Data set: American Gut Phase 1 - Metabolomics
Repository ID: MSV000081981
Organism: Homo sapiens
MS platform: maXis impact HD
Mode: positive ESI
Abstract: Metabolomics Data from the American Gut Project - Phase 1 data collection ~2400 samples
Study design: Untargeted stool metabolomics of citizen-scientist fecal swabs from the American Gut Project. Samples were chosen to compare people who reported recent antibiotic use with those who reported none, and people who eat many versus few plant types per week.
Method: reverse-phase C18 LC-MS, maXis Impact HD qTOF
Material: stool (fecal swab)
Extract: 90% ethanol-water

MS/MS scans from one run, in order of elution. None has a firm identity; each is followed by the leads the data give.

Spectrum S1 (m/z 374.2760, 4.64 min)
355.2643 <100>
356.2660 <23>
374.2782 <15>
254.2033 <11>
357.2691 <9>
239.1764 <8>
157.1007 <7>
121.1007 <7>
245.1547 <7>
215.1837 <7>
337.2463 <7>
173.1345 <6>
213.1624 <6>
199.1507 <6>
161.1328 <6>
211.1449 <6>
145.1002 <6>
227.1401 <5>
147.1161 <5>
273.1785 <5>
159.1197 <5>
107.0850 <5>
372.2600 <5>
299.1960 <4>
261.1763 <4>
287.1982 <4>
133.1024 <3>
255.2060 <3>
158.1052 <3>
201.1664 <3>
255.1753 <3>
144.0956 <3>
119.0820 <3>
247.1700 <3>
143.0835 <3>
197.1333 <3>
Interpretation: Ion formula probably C24H37O3+. The selected precursor is its M+1 isotope peak.

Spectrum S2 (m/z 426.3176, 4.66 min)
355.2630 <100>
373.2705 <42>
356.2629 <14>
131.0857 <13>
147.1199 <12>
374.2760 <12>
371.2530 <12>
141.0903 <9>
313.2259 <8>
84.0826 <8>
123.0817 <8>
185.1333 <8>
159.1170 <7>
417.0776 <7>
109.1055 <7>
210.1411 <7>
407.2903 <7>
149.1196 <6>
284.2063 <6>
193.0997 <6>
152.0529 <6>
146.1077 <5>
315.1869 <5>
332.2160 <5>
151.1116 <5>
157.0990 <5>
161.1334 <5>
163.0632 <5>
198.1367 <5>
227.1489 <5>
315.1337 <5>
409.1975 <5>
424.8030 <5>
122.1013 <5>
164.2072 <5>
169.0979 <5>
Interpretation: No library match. No formula scored well. Fragments with one fitting formula: 161.1334 C12H17+, 159.1170 C12H15+, 131.0857 C10H11+.

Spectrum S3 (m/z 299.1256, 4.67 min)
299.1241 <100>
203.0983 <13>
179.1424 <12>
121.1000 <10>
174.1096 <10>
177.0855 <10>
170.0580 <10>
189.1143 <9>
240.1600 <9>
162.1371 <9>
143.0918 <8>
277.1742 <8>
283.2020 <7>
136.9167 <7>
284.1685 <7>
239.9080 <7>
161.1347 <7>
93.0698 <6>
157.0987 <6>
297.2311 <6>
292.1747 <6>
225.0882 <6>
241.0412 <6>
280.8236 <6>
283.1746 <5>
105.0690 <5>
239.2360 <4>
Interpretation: Ion formula probably C16H20NaO4+.
